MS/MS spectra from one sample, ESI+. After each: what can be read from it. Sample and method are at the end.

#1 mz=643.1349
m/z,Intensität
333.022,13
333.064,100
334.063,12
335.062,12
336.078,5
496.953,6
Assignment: Best ion formula, uncertain: C24H28N8NaO8S2+. RT 4.3 min.

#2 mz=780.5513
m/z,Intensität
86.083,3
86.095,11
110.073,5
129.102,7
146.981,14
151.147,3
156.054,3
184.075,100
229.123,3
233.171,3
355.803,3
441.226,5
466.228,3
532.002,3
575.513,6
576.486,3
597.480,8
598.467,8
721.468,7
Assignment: Likely the lipid PC 36:5 (C44H78NO8P, [M+H]+). RT 6.3 min.

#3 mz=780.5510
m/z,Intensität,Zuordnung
86.094,6,
110.072,3,
146.982,32,C2H5NaO4P+
184.073,100,
575.501,5,
597.486,15,
598.484,6,
721.483,6,
722.467,3,
780.558,8,C42H80NNaO8P+ precursor
Assignment: Best ion formula, uncertain: C42H80NNaO8P+. RT 6.8 min.

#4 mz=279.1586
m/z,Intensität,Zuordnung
121.028,25,C7H5O2+
149.023,100,C8H5O3+
150.024,14,
151.028,6,
Assignment: C16H23O4+; most likely C16H22O4 as [M+H]+. No structure assigned. Class: Benzene and substituted derivatives. RT 7.2 min.
Structure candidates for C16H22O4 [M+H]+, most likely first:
Dibutyl phthalate, CCCCOC(=O)c1ccccc1C(=O)OCCCC (0.30)
Diisobutyl phthalate, CC(C)COC(=O)c1ccccc1C(=O)OCC(C)C (0.08)
Butyl isobutyl phthalate, CCCCOC(=O)c1ccccc1C(=O)OCC(C)C (0.04)
Octyl hydrogen phthalate, CCCCCCCCOC(=O)c1ccccc1C(=O)O (0.04)
none of these (0.54)

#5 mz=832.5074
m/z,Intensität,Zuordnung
104.100,5,
109.097,3,
119.082,4,
146.984,4,C4H4O4P+
184.073,100,
185.074,5,
203.180,3,
276.005,5,C12H7NO5P+
277.999,4,
361.271,7,C23H37O3+
369.268,3,
478.325,14,
502.325,12,
503.336,7,
552.245,4,
576.245,8,
577.242,4,
647.400,3,
647.441,5,
647.490,8,
648.501,5,
650.495,4,
768.059,3,
796.527,4,
Assignment: Best ion formula, uncertain: C46H75NO10P+. RT 7.3 min.

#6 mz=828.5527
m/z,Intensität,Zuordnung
95.085,5,C7H11+
146.983,9,C4H4O4P+
155.015,5,
184.073,100,
185.077,11,
342.296,5,
361.280,5,
432.041,5,
478.302,6,
504.324,6,C29H47NO4P+
576.285,5,
595.265,5,
641.490,6,
643.439,5,
645.475,5,
647.498,12,
826.626,5,
828.553,6,C48H79NO8P+ precursor
Assignment: Likely the lipid PC 40:9 (C48H78NO8P, [M+H]+). RT 7.6 min.

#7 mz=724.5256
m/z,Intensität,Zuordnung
91.056,6,
95.083,13,
97.068,7,
98.058,5,
109.103,6,
131.089,6,
146.978,6,
151.145,6,
155.006,7,
157.100,9,C12H13+
161.096,7,C11H13O+
170.115,6,
174.135,6,
175.148,6,C13H19+
177.083,6,
184.073,100,
185.080,7,C9H13O4+
201.153,5,
279.273,11,
286.972,5,
361.232,8,
361.274,46,C23H37O3+
362.279,9,
364.269,9,
542.505,7,
Assignment: Best ion formula, uncertain: C41H75NO7P+. RT 8.3 min.

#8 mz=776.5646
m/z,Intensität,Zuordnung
85.101,3,
86.097,4,
146.984,9,C4H4O4P+
184.073,100,
185.073,10,
385.272,4,
387.287,4,C25H39O3+
597.475,5,
637.556,14,C43H73O3+
638.562,4,
721.476,5,
Assignment: Best ion formula, uncertain: C45H79NO7P+. RT 9.0 min.

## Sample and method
MS platform: maXis
Study design: Blood samples from antibiotic-treated mice were profiled by mass spectrometry.
Run type: blank
Method: maXis qTOF
Dataset: Antibiotic Mice blood 2.11.19
Keywords: antibiotics
